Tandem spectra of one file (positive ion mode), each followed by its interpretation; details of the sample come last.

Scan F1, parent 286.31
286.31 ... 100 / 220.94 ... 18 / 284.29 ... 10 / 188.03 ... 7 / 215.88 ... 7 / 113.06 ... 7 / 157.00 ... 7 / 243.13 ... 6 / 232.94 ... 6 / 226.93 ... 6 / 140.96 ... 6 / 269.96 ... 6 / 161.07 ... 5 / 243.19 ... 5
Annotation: Ion formula C18H40NO+; adduct and structure open. A better scan would help confirm this. Eluted at 7.8 min.

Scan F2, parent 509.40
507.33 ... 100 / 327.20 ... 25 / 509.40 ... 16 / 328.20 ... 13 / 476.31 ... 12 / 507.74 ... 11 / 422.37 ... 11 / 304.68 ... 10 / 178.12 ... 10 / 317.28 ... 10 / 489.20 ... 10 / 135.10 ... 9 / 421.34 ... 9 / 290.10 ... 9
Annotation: Ion formula probably C27H57O8+. A better scan would help confirm this. Eluted at 6.7 min.

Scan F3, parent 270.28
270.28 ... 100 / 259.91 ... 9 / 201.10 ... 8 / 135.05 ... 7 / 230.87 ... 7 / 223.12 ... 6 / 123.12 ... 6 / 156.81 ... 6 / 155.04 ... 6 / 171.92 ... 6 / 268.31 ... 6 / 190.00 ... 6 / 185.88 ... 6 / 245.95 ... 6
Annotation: Ion formula probably C17H36NO+. A better scan would help confirm this. Eluted at 9.8 min.

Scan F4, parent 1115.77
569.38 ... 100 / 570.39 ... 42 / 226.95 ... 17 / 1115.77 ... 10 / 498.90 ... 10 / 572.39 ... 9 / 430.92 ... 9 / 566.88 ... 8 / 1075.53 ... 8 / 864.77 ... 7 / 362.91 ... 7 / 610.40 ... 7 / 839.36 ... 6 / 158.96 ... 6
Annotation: Ion formula probably C66H108NaO12+. Another ion of the same compound would help confirm this. Eluted at 10.4 min.

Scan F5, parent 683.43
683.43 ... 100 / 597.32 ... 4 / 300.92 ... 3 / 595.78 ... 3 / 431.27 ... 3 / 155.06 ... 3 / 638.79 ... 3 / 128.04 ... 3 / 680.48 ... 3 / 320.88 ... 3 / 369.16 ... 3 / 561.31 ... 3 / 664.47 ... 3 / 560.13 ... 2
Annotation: Ion formula probably C35H64NaO11+. Another ion of the same compound would help confirm this. Eluted at 6.3 min.

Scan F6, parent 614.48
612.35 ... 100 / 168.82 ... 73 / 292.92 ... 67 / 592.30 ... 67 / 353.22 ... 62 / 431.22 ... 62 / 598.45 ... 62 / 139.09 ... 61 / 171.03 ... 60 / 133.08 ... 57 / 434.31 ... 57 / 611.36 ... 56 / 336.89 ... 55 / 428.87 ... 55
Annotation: Ion formula probably C31H68NO10+. A better scan would help confirm this. Eluted at 6.6 min.

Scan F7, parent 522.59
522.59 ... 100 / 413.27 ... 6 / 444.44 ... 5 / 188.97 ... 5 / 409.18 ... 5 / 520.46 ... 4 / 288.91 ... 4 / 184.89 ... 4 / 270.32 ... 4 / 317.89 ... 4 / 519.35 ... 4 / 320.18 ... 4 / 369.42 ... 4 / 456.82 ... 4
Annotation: Ion formula probably C36H76N+. A better scan would help confirm this. Eluted at 10.2 min.

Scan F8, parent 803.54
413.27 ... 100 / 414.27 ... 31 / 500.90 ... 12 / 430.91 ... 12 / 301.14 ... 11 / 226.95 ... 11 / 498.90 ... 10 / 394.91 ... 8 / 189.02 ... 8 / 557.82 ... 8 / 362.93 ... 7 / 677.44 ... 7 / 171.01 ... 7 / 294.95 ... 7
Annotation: Ion formula probably C48H76NaO8+. Eluted at 10.2 min.

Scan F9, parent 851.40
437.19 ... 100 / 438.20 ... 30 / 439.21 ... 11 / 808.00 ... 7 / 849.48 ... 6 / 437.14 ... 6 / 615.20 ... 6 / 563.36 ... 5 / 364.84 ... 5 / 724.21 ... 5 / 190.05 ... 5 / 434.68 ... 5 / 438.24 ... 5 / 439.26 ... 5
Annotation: Ion formula probably C48H60NaO12+. A better scan would help confirm this. Eluted at 4.0 min.

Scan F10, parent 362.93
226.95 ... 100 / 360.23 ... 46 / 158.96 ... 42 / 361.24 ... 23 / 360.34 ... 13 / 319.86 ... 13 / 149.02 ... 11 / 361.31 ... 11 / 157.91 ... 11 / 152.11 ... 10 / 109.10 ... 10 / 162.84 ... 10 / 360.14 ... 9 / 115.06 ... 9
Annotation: Reads as inorganic or metal-containing ion. A better scan would help confirm this. Eluted at 10.0 min.

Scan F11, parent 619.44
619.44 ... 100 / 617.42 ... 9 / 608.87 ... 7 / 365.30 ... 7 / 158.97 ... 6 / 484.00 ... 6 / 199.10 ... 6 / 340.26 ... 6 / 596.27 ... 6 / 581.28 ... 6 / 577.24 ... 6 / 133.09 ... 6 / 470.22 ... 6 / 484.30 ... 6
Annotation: Ion formula probably C31H64NaO10+. Another ion of the same compound would help confirm this. Eluted at 6.5 min.

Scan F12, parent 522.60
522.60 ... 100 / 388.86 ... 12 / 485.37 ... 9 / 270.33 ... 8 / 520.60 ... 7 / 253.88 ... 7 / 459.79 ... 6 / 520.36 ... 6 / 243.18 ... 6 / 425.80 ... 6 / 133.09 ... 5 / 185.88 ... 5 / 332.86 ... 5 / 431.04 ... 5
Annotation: Ion formula probably C36H76N+. A better scan would help confirm this. Eluted at 9.7 min.

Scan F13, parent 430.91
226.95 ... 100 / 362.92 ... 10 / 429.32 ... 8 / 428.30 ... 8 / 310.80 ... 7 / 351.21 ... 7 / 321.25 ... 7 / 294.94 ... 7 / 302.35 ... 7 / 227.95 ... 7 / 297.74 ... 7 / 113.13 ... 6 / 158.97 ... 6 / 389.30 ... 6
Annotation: Reads as inorganic or metal-containing ion. A better scan would help confirm this. Eluted at 9.5 min.

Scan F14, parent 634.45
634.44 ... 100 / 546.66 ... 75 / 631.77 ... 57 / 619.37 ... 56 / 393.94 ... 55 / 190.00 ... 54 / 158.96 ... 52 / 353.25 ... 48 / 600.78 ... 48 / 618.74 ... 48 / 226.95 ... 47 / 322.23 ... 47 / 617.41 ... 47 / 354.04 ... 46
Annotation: Ion formula probably C33H64NO10+. A better scan would help confirm this. Eluted at 6.4 min.

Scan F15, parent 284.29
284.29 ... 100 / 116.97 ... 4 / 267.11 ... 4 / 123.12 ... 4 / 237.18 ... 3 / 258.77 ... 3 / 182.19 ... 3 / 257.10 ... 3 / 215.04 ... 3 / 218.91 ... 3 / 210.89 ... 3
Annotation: Ion formula probably C18H38NO+. A better scan would help confirm this. Eluted at 10.3 min.

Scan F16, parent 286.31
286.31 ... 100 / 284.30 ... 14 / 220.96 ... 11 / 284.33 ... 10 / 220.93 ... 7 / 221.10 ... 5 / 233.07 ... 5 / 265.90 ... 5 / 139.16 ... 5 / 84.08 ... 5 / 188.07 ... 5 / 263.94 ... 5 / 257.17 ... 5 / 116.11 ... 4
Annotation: Ion formula probably C18H40NO+. A better scan would help confirm this. Eluted at 6.9 min.

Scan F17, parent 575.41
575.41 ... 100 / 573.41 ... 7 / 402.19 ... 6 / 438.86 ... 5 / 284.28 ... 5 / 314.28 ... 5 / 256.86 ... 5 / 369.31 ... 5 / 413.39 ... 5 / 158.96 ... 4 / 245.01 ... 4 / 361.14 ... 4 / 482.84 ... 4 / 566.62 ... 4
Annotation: Ion formula probably C36H56NaO4+. Another ion of the same compound would help confirm this. Eluted at 7.2 min.

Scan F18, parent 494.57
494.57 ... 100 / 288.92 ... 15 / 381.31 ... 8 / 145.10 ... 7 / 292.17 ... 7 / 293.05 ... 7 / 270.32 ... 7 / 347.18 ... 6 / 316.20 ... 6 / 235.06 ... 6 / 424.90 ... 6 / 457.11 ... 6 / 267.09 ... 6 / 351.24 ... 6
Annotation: Ion formula probably C34H72N+. A better scan would help confirm this. Eluted at 9.2 min.

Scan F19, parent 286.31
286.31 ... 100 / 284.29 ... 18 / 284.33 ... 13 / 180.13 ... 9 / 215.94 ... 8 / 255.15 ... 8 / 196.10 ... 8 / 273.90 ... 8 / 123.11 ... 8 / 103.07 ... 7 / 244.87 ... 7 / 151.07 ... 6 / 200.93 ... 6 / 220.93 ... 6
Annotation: Ion formula C18H40NO+; adduct and structure open. A better scan would help confirm this. Eluted at 9.0 min.

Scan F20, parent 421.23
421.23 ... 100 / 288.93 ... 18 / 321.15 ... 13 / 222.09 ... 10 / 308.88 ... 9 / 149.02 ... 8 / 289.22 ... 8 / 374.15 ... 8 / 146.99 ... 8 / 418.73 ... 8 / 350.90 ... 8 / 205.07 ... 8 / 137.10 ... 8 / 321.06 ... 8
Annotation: Ion formula probably C18H39NaO7P+. A better scan would help confirm this. Eluted at 5.9 min.

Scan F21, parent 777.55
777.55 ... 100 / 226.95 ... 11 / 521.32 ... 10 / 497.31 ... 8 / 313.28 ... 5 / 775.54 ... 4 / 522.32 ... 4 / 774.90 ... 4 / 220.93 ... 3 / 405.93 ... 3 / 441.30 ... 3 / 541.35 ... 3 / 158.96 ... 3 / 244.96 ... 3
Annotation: Ion formula probably C45H78O8P+. Another ion of the same compound would help confirm this. Eluted at 9.8 min.

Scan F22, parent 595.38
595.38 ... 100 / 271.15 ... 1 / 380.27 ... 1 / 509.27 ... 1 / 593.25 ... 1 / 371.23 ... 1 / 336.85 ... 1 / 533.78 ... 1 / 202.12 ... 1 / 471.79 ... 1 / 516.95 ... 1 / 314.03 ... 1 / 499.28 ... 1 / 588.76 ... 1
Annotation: Ion formula probably C31H56NaO9+. Another ion of the same compound would help confirm this. Eluted at 6.5 min.

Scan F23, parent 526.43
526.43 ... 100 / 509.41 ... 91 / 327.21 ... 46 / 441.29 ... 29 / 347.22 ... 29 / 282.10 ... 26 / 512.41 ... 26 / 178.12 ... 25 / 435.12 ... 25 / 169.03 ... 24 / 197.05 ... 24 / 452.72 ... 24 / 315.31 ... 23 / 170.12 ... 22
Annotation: Ion formula probably C27H60NO8+. A better scan would help confirm this. Eluted at 6.7 min.

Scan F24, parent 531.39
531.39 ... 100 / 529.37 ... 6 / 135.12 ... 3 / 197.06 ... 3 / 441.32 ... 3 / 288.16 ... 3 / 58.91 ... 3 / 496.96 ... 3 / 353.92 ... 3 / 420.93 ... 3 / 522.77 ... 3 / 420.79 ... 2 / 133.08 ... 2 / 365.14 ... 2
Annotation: Ion formula probably C27H56NaO8+. Another ion of the same compound would help confirm this. Eluted at 6.6 min.

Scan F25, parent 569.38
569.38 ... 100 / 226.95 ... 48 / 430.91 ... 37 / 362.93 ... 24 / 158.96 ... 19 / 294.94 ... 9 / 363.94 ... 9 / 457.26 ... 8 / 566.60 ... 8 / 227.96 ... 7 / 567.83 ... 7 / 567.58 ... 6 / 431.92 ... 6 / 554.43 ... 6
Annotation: Ion formula probably C33H54NaO6+. Another ion of the same compound would help confirm this. Eluted at 10.4 min.

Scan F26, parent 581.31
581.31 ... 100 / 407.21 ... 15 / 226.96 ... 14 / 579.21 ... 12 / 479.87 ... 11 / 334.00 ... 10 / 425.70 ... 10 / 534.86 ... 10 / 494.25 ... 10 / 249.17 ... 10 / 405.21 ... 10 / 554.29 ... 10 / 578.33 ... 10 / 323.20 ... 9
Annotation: Ion formula probably C35H41N4O4+. A better scan would help confirm this. Eluted at 7.4 min.

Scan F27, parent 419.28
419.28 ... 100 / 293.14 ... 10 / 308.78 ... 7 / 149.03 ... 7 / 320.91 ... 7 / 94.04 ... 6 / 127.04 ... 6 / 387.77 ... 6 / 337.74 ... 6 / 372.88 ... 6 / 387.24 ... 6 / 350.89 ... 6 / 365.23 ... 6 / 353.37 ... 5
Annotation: Ion formula probably C23H40NaO5+. Another ion of the same compound would help confirm this. Eluted at 6.6 min.

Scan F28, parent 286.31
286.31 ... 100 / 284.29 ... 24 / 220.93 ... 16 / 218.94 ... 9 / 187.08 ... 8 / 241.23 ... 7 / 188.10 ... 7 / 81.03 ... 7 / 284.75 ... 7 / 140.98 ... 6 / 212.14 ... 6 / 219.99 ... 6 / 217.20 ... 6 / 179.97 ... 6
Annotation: Ion formula probably C18H40NO+. A better scan would help confirm this. Eluted at 8.5 min.

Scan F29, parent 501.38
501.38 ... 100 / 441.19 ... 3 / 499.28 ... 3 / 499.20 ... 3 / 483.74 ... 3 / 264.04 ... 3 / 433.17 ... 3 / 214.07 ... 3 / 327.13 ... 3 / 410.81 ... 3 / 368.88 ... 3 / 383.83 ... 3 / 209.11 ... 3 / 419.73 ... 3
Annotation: Ion formula C26H54NaO7+; adduct and structure open. Another ion of the same compound would help confirm this. Eluted at 7.2 min.

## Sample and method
Organism or sample type: Cyanobacteria
Acquired on: maXis
Preparation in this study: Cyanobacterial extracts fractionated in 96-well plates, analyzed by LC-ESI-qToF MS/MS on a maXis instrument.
Sample metadata: method: LC-ESI-qToF MS/MS, maXis
Project: Cyanobacteria
MassIVE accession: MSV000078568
